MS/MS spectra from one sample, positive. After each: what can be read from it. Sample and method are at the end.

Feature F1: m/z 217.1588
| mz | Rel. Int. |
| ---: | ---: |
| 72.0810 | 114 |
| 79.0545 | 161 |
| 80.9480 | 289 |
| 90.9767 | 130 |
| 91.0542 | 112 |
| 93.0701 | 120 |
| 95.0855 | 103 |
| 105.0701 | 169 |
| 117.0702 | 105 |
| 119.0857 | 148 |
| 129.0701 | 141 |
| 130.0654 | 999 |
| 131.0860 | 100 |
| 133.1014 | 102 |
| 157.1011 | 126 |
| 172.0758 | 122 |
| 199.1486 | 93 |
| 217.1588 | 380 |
Ion formula C15H21O+; adduct and structure open. Retention 4.5 min.

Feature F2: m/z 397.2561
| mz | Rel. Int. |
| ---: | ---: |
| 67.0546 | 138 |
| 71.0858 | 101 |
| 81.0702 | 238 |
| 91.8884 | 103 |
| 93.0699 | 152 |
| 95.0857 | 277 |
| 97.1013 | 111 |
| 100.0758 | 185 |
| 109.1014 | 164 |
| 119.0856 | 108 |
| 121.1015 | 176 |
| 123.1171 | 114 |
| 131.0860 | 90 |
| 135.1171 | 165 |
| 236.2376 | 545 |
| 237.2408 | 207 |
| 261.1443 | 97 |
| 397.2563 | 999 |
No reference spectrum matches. No confident formula. Small ions: 135.1171 C10H15+, 131.0860 C10H11+, 123.1171 C9H15+, 121.1015 C9H13+, 119.0856 C9H11+, 109.1014 C8H13+, 100.0758 C5H10NO+, 97.1013 C7H13+, 95.0857 C7H11+, 93.0699 C7H9+, 81.0702 C6H9+, 71.0858 C5H11+, 67.0546 C5H7+. Retention 4.5 min.

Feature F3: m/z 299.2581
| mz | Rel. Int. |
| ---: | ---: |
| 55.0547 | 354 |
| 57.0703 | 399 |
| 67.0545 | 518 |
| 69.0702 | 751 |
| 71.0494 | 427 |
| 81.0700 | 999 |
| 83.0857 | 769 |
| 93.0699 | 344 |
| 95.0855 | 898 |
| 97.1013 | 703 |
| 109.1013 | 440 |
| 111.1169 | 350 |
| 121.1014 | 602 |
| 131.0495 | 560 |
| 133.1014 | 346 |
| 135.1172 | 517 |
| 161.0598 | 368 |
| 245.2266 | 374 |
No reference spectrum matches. No confident formula. Neutral losses: 3 H2O to 245.2266. Small ions: 111.1169 C8H15+, 109.1013 C8H13+, 97.1013 C7H13+, 95.0855 C7H11+, 93.0699 C7H9+, 83.0857 C6H11+, 81.0700 C6H9+, 71.0494 C4H7O+, 69.0702 C5H9+, 67.0545 C5H7+, 57.0703 C4H9+, 55.0547 C4H7+. Retention 4.6 min.

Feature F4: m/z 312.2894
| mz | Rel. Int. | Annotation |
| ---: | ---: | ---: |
| 60.0448 | 351 | C2H6NO+ |
| 67.0545 | 66 | C5H7+ |
| 81.0700 | 90 | C6H9+ |
| 83.0493 | 320 | C5H7O+ |
| 85.0648 | 73 | C5H9O+ |
| 93.0699 | 63 | C7H9+ |
| 95.0855 | 82 | C7H11+ |
| 100.0757 | 102 | C5H10NO+ |
| 109.1012 | 81 | C8H13+ |
| 121.1013 | 58 | C9H13+ (C10H25NO2 lost) |
| 141.1276 | 65 | C9H17O+ (C10H21NO lost) |
| 151.1118 | 52 | C10H15O+ (C9H23NO lost) |
| 212.2375 | 147 | C14H30N+ (C5H8O2 lost) |
| 254.2478 | 505 | C16H32NO+ (C3H6O lost) |
| 255.2515 | 108 |  |
| 277.2162 | 101 |  |
| 295.2263 | 66 |  |
| 312.2896 | 999 | precursor |
Best ion formula, uncertain: C19H38NO2+. Retention 4.6 min.

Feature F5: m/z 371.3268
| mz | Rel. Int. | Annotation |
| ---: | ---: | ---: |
| 81.0700 | 34 |  |
| 95.0856 | 29 |  |
| 109.1013 | 20 |  |
| 145.1014 | 83 | C11H13+ |
| 149.1327 | 28 |  |
| 268.2635 | 999 | C17H34NO+ (C4H9NO2 lost) |
| 269.2668 | 197 |  |
| 309.2577 | 104 |  |
| 337.2529 | 24 |  |
| 355.2630 | 51 |  |
Best ion formula, uncertain: C21H43N2O3+. Retention 4.7 min.

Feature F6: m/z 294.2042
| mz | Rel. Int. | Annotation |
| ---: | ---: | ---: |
| 67.0546 | 279 | C5H7+ |
| 69.0701 | 164 | C5H9+ |
| 71.0857 | 187 | C5H11+ |
| 81.0700 | 290 | C6H9+ |
| 83.0856 | 200 | C6H11+ |
| 90.9766 | 999 |  |
| 93.0700 | 172 | C7H9+ |
| 95.0855 | 206 | C7H11+ (C8H18NNaO3 lost) |
| 109.1012 | 198 | C8H13+ (C7H16NNaO3 lost) |
| 121.1014 | 294 | C9H13+ (C6H16NNaO3 lost) |
| 133.1014 | 251 | C10H13+ (C5H16NNaO3 lost) |
| 135.1171 | 167 | C10H15+ (C5H14NNaO3 lost) |
| 151.1118 | 262 | C10H15O+ (C5H14NNaO2 lost) |
| 158.9641 | 383 |  |
| 221.1171 | 163 |  |
| 249.1850 | 243 |  |
| 277.2163 | 281 |  |
| 294.2040 | 310 | precursor |
Ion C15H29NNaO3+, likely [M+Na]+ of C15H29NO3; structure open. This ion alone may not settle the call. Retention 4.8 min.

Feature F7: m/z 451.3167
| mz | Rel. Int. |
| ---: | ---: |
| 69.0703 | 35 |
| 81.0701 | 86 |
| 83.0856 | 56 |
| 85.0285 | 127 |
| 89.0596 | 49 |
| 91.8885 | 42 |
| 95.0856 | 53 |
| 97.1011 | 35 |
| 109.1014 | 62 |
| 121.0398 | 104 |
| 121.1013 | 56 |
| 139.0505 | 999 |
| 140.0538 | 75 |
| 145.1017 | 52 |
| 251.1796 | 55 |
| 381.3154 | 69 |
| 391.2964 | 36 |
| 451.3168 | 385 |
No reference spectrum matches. No confident formula. Small ions: 145.1017 C11H13+, 139.0505 C6H7N2O2+, 121.1013 C9H13+, 109.1014 C8H13+, 95.0856 C7H11+, 85.0285 C4H5O2+, 83.0856 C6H11+, 81.0701 C6H9+. Retention 4.8 min.

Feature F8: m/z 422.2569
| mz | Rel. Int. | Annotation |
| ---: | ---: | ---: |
| 67.0546 | 789 | C5H7+ |
| 69.0702 | 457 | C5H9+ |
| 79.0544 | 423 | C6H7+ |
| 81.0700 | 999 | C6H9+ |
| 83.0857 | 276 | C6H11+ |
| 93.0700 | 611 | C7H9+ |
| 95.0855 | 777 | C7H11+ |
| 107.0856 | 374 | C8H11+ |
| 109.1014 | 859 | C8H13+ |
| 119.0858 | 395 | C9H11+ |
| 121.1014 | 532 | C9H13+ |
| 135.1170 | 442 | C10H15+ |
| 147.1170 | 291 | C11H15+ |
| 149.1327 | 302 | C11H17+ |
| 173.1175 | 334 | C9H17O3+ |
| 277.2162 | 521 | C18H29O2+ (C2H11NO4S lost) |
| 304.3000 | 301 |  |
| 359.1884 | 519 | C18H31O5S+ (C2H9NO lost) |
Best ion formula, uncertain: C20H40NO6S+. Retention 4.8 min.

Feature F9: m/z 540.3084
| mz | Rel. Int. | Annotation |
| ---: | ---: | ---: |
| 64.9777 | 46 |  |
| 81.0701 | 52 | C6H9+ |
| 86.0966 | 150 | C5H12N+ |
| 89.0598 | 87 |  |
| 91.8891 | 51 |  |
| 95.0856 | 61 | C7H11+ |
| 97.9150 | 45 |  |
| 104.1071 | 999 | C5H14NO+ |
| 107.0856 | 54 | C8H11+ |
| 121.1011 | 45 | C9H13+ |
| 142.9390 | 60 |  |
| 146.9819 | 180 | C2H5NaO4P+ |
| 165.0912 | 90 | C10H13O2+ |
| 188.0706 | 80 | C11H10NO2+ |
| 200.9525 | 46 |  |
| 275.9335 | 43 |  |
| 301.2161 | 104 | C20H29O2+ |
| 481.2332 | 69 | C23H39NaO7P+ (C3H9N lost) |
A weak lead: LPC 18:3, C26H48NO7P, [M+Na]+. Retention 4.9 min.

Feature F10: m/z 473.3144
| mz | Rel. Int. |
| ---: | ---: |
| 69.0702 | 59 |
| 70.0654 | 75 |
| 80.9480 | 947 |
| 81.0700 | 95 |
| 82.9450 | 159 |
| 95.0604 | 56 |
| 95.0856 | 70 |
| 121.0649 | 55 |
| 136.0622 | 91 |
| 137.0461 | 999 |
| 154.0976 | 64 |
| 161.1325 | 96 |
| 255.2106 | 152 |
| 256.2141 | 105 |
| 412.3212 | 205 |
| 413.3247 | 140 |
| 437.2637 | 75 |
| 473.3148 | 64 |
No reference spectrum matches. No confident formula. Small ions: 161.1325 C12H17+, 154.0976 C7H12N3O+, 137.0461 C5H5N4O+, 136.0622 C5H6N5+, 121.0649 C8H9O+, 95.0856 C7H11+, 95.0604 C5H7N2+, 81.0700 C6H9+, 70.0654 C4H8N+, 69.0702 C5H9+. Retention 4.9 min.

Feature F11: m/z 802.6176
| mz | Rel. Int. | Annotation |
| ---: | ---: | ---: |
| 135.1171 | 42 | C10H15+ |
| 149.1326 | 30 |  |
| 175.1483 | 34 |  |
| 181.1224 | 26 |  |
| 189.1641 | 31 |  |
| 195.1384 | 44 | C12H19O2+ |
| 215.1795 | 57 | C16H23+ |
| 221.1537 | 37 |  |
| 229.1951 | 27 |  |
| 243.2107 | 41 | C18H27+ |
| 247.1694 | 27 |  |
| 321.2575 | 44 | C24H33+ |
| 339.2683 | 126 | C24H35O+ |
| 340.2716 | 32 |  |
| 357.2788 | 999 | C24H37O2+ |
| 358.2821 | 249 |  |
| 375.2893 | 54 | C24H39O3+ |
| 410.3263 | 38 |  |
Best ion formula, uncertain: C48H84NO8+. This ion alone may not settle the call. Retention 5.0 min.

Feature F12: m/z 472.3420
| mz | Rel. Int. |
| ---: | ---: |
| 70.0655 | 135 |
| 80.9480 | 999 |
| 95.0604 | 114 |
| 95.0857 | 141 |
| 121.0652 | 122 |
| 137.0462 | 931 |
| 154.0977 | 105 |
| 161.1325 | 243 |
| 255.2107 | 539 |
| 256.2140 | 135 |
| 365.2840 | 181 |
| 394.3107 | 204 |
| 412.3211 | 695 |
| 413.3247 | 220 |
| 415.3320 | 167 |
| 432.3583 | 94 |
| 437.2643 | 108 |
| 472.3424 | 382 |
Ion formula C29H46NO4+; adduct and structure open. Retention 5.0 min.

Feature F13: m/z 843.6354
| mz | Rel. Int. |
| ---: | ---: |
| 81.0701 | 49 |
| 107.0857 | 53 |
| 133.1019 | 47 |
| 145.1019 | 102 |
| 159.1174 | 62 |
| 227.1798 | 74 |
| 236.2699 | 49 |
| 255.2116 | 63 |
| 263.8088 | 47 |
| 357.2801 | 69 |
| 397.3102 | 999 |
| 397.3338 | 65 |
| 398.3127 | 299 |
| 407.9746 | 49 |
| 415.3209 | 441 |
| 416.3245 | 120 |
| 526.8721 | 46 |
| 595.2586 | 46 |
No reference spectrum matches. No confident formula. Small ions: 159.1174 C12H15+, 145.1019 C11H13+, 107.0857 C8H11+. Retention 5.0 min.

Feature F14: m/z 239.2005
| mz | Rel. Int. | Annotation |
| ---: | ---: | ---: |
| 81.0700 | 68 | C6H9+ (C9H18O2 lost) |
| 83.0856 | 27 | C6H11+ (C9H16O2 lost) |
| 89.0597 | 64 |  |
| 93.0699 | 45 | C7H9+ (C8H18O2 lost) |
| 95.0857 | 37 | C7H11+ (C8H16O2 lost) |
| 100.1120 | 29 |  |
| 107.0857 | 43 | C8H11+ (C7H16O2 lost) |
| 109.1014 | 46 | C8H13+ (C7H14O2 lost) |
| 121.1014 | 53 | C9H13+ (C6H14O2 lost) |
| 123.0806 | 78 | C8H11O+ (C7H16O lost) |
| 133.1016 | 39 |  |
| 135.1170 | 33 | C10H15+ (C5H12O2 lost) |
| 146.0603 | 67 |  |
| 147.0681 | 55 |  |
| 153.0912 | 42 | C9H13O2+ (C6H14 lost) |
| 169.1228 | 38 | C10H17O2+ (C5H10 lost) |
| 183.1379 | 35 | C11H19O2+ (C4H8 lost) |
| 239.2007 | 999 | precursor |
Ion C15H27O2+, likely [M+H]+ of C15H26O2; structure open. Retention 5.0 min.

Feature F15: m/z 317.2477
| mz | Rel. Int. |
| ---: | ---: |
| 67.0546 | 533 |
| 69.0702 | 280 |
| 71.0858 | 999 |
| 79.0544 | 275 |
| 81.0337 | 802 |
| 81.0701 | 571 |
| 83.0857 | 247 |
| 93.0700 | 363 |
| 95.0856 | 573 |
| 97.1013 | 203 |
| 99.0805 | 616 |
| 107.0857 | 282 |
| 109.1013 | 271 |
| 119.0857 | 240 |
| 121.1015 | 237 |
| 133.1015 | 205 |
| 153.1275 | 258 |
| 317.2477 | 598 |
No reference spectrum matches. No confident formula. Small ions: 153.1275 C10H17O+, 133.1015 C10H13+, 121.1015 C9H13+, 119.0857 C9H11+, 109.1013 C8H13+, 107.0857 C8H11+, 99.0805 C6H11O+, 97.1013 C7H13+, 95.0856 C7H11+, 93.0700 C7H9+, 83.0857 C6H11+, 81.0701 C6H9+, 81.0337 C5H5O+, 79.0544 C6H7+, 71.0858 C5H11+, 69.0702 C5H9+, 67.0546 C5H7+. Retention 5.1 min.

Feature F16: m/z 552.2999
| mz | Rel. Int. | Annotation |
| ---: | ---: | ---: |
| 70.0655 | 180 | C4H8N+ |
| 91.8880 | 148 |  |
| 100.0758 | 127 | C5H10NO+ |
| 107.0857 | 121 | C8H11+ |
| 159.1171 | 102 | C12H15+ |
| 161.0962 | 136 | C11H13O+ |
| 161.1327 | 424 | C12H17+ |
| 233.1495 | 95 |  |
| 255.2110 | 722 | C19H27+ |
| 256.2142 | 140 |  |
| 365.2841 | 264 | C26H37O+ (C3H9NO6S lost) |
| 383.2962 | 90 | C26H39O2+ (C3H7NO5S lost) |
| 394.3108 | 253 | C27H40NO+ (C2H6O6S lost) |
| 395.3133 | 144 |  |
| 412.3209 | 999 | C27H42NO2+ (C2H4O5S lost) |
| 413.3242 | 332 |  |
| 472.3428 | 677 | C29H46NO4+ (SO3 lost) |
| 473.3461 | 233 |  |
Ion C29H46NO7S+, likely [M+H]+ of C29H45NO7S; structure open. Retention 5.3 min.

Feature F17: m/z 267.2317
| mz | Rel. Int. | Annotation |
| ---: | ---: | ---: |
| 55.0547 | 185 | C4H7+ |
| 57.0703 | 119 | C4H9+ |
| 67.0546 | 237 | C5H7+ |
| 69.0702 | 274 | C5H9+ (C12H22O2 lost) |
| 81.0701 | 235 | C6H9+ (C11H22O2 lost) |
| 83.0856 | 214 | C6H11+ (C11H20O2 lost) |
| 87.0441 | 249 | C4H7O2+ (C13H24 lost) |
| 90.9767 | 217 |  |
| 93.0701 | 224 | C7H9+ (C10H22O2 lost) |
| 95.0856 | 397 | C7H11+ (C10H20O2 lost) |
| 97.1012 | 138 | C7H13+ (C10H18O2 lost) |
| 98.9842 | 999 |  |
| 109.1014 | 249 | C8H13+ (C9H18O2 lost) |
| 116.1072 | 100 |  |
| 121.1015 | 160 | C9H13+ (C8H18O2 lost) |
| 135.1170 | 126 | C10H15+ (C7H16O2 lost) |
| 136.0624 | 105 |  |
| 267.2319 | 471 | precursor |
Ion formula C17H31O2+; adduct and structure open. Retention 5.5 min.
Ranked candidates for C17H30O2 [M+H]+: Hydroprene, CCOC(=O)C=C(C)C=CCC(C)CCCC(C)C (19%) | none of these (81%)

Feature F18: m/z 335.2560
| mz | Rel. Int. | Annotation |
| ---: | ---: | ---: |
| 57.0704 | 117 | C4H9+ |
| 67.0546 | 113 | C5H7+ |
| 69.0703 | 131 | C5H9+ |
| 71.0860 | 106 | C5H11+ |
| 79.0544 | 64 | C6H7+ |
| 81.0336 | 79 | C5H5O+ |
| 81.0702 | 116 | C6H9+ |
| 90.9767 | 86 |  |
| 91.8979 | 66 |  |
| 95.0857 | 144 | C7H11+ |
| 97.0651 | 123 | C6H9O+ |
| 109.1015 | 104 | C8H13+ |
| 119.0857 | 75 | C9H11+ |
| 121.1013 | 74 | C9H13+ |
| 123.1171 | 79 | C9H15+ |
| 135.1169 | 75 | C10H15+ |
| 319.1953 | 78 |  |
| 335.2557 | 999 | precursor |
Ion C19H36NaO3+, likely [M+Na]+ of C19H36O3; structure open. This ion alone may not settle the call. Retention 5.6 min.

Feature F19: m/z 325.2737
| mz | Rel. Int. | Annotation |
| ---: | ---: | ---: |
| 57.0704 | 199 | C4H9+ |
| 67.0546 | 540 | C5H7+ |
| 69.0702 | 286 | C5H9+ |
| 71.0858 | 695 | C5H11+ |
| 81.0700 | 681 | C6H9+ |
| 85.1013 | 335 | C6H13+ |
| 93.0699 | 219 | C7H9+ |
| 95.0856 | 999 | C7H11+ |
| 97.1013 | 235 | C7H13+ |
| 99.0805 | 455 | C6H11O+ |
| 109.1013 | 639 | C8H13+ |
| 113.0962 | 300 | C7H13O+ |
| 121.1016 | 215 | C9H13+ |
| 123.1170 | 259 | C9H15+ |
| 133.1014 | 234 | C10H13+ (C10H24O3 lost) |
| 147.1171 | 327 | C11H15+ (C9H22O3 lost) |
| 261.2211 | 239 | C18H29O+ (C2H8O2 lost) |
| 279.2321 | 771 | C18H31O2+ (C2H6O lost) |
Ion C20H37O3+, likely [M+H]+ of C20H36O3; structure open. Class: Fatty Acyls. Retention 5.8 min.

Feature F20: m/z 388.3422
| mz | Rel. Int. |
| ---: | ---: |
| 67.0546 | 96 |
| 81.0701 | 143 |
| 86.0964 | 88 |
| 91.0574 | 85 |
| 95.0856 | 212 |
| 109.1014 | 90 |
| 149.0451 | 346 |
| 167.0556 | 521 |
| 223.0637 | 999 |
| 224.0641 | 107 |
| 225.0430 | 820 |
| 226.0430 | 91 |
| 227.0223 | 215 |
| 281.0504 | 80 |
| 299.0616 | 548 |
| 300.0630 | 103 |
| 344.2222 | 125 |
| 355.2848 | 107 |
Reads as siloxane background ion. Retention 5.8 min.

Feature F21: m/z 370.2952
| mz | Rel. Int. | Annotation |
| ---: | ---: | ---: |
| 57.0704 | 230 | C4H9+ |
| 62.0605 | 187 |  |
| 67.0546 | 180 | C5H7+ |
| 71.0859 | 482 | C5H11+ |
| 81.0699 | 316 | C6H9+ |
| 85.1013 | 326 | C6H13+ |
| 89.0598 | 320 |  |
| 93.0700 | 202 | C7H9+ |
| 95.0856 | 362 | C7H11+ |
| 109.1014 | 179 | C8H13+ |
| 119.0858 | 189 | C9H11+ |
| 121.0650 | 829 | C8H9O+ |
| 133.0863 | 403 |  |
| 135.1172 | 192 | C10H15+ |
| 165.0912 | 574 | C10H13O2+ |
| 227.1279 | 999 | C12H19O4+ (C9H21N lost) |
| 228.1313 | 151 |  |
| 335.2951 | 149 |  |
Ion C21H40NO4+, likely [M+NH4]+ of C21H36O4; structure open. A better scan would help confirm this. Retention 5.9 min.

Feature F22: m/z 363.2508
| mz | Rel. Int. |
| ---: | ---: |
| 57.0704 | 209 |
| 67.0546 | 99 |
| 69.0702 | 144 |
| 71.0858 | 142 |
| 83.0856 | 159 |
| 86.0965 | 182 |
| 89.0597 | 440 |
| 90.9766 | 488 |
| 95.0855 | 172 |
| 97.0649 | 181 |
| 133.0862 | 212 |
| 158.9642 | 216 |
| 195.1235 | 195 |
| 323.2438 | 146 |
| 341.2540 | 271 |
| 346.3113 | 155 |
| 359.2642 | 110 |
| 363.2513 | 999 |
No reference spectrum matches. No confident formula. Small ions: 133.0862 C6H13O3+, 97.0649 C6H9O+, 95.0855 C7H11+, 89.0597 C4H9O2+, 86.0965 C5H12N+, 83.0856 C6H11+, 71.0858 C5H11+, 69.0702 C5H9+, 67.0546 C5H7+, 57.0704 C4H9+. Commonly read as 133.0862 (polyethylene glycol unit), 89.0597 (polyethylene glycol unit), 86.0965 (leucine or isoleucine immonium), though other structures fit. Retention 6.0 min.

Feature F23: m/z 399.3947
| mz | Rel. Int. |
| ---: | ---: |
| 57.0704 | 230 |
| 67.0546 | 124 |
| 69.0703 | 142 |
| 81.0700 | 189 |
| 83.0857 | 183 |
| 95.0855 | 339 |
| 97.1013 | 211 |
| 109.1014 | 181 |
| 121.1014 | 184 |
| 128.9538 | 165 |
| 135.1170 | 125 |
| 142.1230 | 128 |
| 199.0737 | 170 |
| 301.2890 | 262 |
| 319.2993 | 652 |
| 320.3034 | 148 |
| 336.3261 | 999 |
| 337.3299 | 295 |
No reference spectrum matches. Ranked ion formulas (unconfirmed): C24H51N2O2+ (score 0.14, explains 60%). Small ions: 142.1230 C8H16NO+, 135.1170 C10H15+, 121.1014 C9H13+, 109.1014 C8H13+, 97.1013 C7H13+, 95.0855 C7H11+, 83.0857 C6H11+, 81.0700 C6H9+, 69.0703 C5H9+, 67.0546 C5H7+, 57.0704 C4H9+. Retention 6.3 min.

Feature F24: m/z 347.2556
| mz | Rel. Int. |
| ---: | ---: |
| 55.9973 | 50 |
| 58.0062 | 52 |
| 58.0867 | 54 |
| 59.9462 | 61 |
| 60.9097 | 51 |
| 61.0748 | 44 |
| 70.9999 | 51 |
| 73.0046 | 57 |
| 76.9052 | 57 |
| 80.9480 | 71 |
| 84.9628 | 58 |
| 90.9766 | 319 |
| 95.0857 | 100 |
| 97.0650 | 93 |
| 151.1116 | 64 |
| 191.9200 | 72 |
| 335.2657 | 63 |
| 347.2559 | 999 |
Best ion formula, uncertain: C20H36NaO3+. This ion alone may not settle the call. Retention 6.4 min.

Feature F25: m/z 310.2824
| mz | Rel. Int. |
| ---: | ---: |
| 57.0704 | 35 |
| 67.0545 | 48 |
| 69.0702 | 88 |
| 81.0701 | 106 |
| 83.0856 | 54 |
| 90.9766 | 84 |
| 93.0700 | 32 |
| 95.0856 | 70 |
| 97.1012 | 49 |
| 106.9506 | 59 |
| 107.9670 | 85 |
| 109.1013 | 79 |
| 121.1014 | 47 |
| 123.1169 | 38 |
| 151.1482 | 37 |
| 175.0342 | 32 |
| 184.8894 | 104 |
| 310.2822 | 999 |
Best ion formula, uncertain: C20H37O2+. The selected precursor is its M+1 isotope peak. Retention 6.5 min.

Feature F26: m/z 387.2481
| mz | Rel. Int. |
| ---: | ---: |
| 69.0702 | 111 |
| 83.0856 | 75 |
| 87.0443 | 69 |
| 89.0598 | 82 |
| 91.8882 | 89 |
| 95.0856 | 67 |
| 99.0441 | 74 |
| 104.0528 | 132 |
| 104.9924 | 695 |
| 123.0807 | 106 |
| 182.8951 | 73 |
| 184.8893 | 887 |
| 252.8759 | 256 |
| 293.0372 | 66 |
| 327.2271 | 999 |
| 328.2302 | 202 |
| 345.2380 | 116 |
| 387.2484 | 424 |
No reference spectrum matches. No confident formula. Neutral losses: C2H2O to 345.2380, C2H4O2 to 327.2271. Small ions: 123.0807 C8H11O+, 99.0441 C5H7O2+, 95.0856 C7H11+, 89.0598 C4H9O2+, 87.0443 C4H7O2+, 83.0856 C6H11+, 69.0702 C5H9+. Retention 6.7 min.

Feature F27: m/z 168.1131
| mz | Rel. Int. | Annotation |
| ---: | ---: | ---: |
| 59.0608 | 353 | C2H7N2+ (C6H7NO lost) |
| 83.0605 | 138 | C4H7N2+ (C4H7NO lost) |
| 85.0761 | 121 | C4H9N2+ (C4H5NO lost) |
| 97.0760 | 100 | C5H9N2+ (C3H5NO lost) |
| 98.0713 | 113 | C4H8N3+ (C4H6O lost) |
| 109.0649 | 137 | C7H9O+ (CH5N3 lost) |
| 109.0762 | 510 | C6H9N2+ (C2H5NO lost) |
| 110.0714 | 101 | C5H8N3+ (C3H6O lost) |
| 111.0918 | 535 | C6H11N2+ (C2H3NO lost) |
| 122.0713 | 107 | C6H8N3+ (C2H6O lost) |
| 124.0872 | 340 | C6H10N3+ (C2H4O lost) |
| 125.0824 | 999 |  |
| 125.0901 | 234 |  |
| 126.0778 | 130 |  |
| 126.0855 | 172 |  |
| 126.1027 | 143 | C6H12N3+ (C2H2O lost) |
| 150.1025 | 145 | C8H12N3+ (H2O lost) |
| 168.1134 | 186 | precursor |
Ion formula C8H14N3O+; adduct and structure open. Retention 8.2 min.
